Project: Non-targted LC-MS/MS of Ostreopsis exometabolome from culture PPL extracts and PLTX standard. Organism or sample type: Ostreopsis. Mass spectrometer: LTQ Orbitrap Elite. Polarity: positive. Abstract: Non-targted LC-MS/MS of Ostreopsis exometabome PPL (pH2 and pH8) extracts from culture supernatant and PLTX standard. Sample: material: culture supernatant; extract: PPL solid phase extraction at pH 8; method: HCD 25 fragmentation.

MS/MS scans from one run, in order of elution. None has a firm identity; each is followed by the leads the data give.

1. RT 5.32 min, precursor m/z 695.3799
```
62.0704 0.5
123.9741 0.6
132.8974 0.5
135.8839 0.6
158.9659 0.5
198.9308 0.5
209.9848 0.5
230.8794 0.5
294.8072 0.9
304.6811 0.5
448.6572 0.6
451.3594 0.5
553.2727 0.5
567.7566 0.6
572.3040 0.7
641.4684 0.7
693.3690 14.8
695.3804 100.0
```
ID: Tentative composition C31H60NaO15+. This ion alone may not settle the call.

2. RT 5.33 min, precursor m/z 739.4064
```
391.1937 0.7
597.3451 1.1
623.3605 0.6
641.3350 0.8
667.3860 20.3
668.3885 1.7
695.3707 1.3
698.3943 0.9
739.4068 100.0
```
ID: C33H64NaO16+; most likely C33H64O16 as [M+Na]+. No structure assigned. This ion alone may not settle the call.

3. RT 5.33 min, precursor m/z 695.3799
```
535.3125 0.7 <C26H47O11+ (C5H13NaO4 lost)>
561.3232 0.7
579.3344 2.9
580.3402 0.6
605.3130 0.8
607.3286 3.4
623.3600 16.2
635.3522 1.5
649.3355 1.0
651.3553 3.3
675.3840 1.4
693.3647 7.6
695.3810 100.0 <C31H60NaO15+ precursor>
```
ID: Tentative composition C31H60NaO15+. This ion alone may not settle the call.

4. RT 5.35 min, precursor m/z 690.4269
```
57.9018 4.6
87.0437 10.9 <C4H7O2+>
89.0593 36.3 <C4H9O2+>
99.0437 100.0 <C5H7O2+>
99.0802 13.9 <C6H11O+>
103.0390 9.8 <C4H7O3+>
104.1066 79.2
117.0541 20.7 <C5H9O3+>
131.0700 8.8 <C6H11O3+>
132.1017 32.0
133.0856 61.5
143.0696 7.4 <C7H11O3+>
156.1016 68.6 <C8H14NO2+>
161.0810 14.6 <C7H13O4+>
177.1124 15.9 <C8H17O4+>
187.1328 13.2 <C10H19O3+>
205.1068 8.0 <C9H17O5+>
231.1585 5.0 <C12H23O4+>
249.1336 5.0 <C11H21O6+>
281.1070 4.7
314.0881 5.6 <C13H16NO8+>
391.8726 5.0
466.2802 17.1
467.2807 5.2
597.7880 4.8
679.8234 4.6
688.4142 35.5
690.4232 72.0 <C31H64NO15+ precursor>
```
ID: The ion is C31H64NO15+. A better scan would help confirm this.

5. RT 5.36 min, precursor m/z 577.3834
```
437.3008 8.2 <C24H41N2O5+ (C8H12O2 lost)>
461.3371 7.0 <C27H45N2O4+ (C5H8O3 lost)>
501.3318 2.0
541.3636 14.7 <C32H49N2O5+ (2 H2O lost)>
542.3670 3.8
559.3738 100.0 <C32H51N2O6+ (H2O lost)>
560.3770 30.7
561.3798 4.9
577.3843 26.5 <C32H53N2O7+ precursor>
```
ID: Tentative composition C32H53N2O7+.

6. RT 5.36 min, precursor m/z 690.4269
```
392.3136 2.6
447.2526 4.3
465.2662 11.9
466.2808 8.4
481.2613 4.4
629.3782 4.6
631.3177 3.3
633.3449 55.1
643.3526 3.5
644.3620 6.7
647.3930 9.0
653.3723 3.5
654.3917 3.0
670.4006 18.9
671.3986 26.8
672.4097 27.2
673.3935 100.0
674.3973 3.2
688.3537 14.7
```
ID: The ion is C31H64NO15+. A better scan would help confirm this.

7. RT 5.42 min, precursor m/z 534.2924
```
175.0961 5.3 <C8H15O4+>
175.1112 2.1
237.1481 3.5
261.1482 2.7
265.1427 2.1
279.1588 6.1 <C16H23O4+>
281.1743 16.8 <C16H25O4+>
282.1775 2.6
291.1586 3.4
305.1745 3.3
323.1849 9.0 <C18H27O5+>
335.1850 5.4
349.2005 4.7
365.1952 4.6
367.2107 22.9 <C20H31O6+ (C5H13NO5 lost)>
368.2144 5.2
379.2098 2.9
385.2216 4.7 <C20H33O7+ (C5H11NO4 lost)>
397.2214 2.4
453.2476 100.0 <C24H37O8+ (CH7NO3 lost)>
454.2508 28.1
455.2547 3.3
471.2574 6.7 <C24H39O9+ (CH5NO2 lost)>
472.2621 3.4
477.3043 4.2
499.2528 22.8 <C25H39O10+ (H2O + NH3 lost)>
500.2560 7.6
516.2990 2.3
```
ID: Tentative composition C25H44NO11+.

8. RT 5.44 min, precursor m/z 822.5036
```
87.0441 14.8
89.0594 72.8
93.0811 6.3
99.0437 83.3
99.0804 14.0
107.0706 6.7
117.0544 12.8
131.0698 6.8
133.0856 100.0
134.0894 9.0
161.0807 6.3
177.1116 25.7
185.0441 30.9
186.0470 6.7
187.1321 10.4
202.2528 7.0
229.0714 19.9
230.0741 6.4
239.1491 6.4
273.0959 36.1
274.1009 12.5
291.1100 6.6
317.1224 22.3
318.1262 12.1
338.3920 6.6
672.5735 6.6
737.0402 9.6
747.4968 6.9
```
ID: Fragments with one fitting formula: 117.0544 C5H9O3+, 107.0706 C4H11O3+, 99.0804 C6H11O+, 89.0594 C4H9O2+, 87.0441 C4H7O2+.
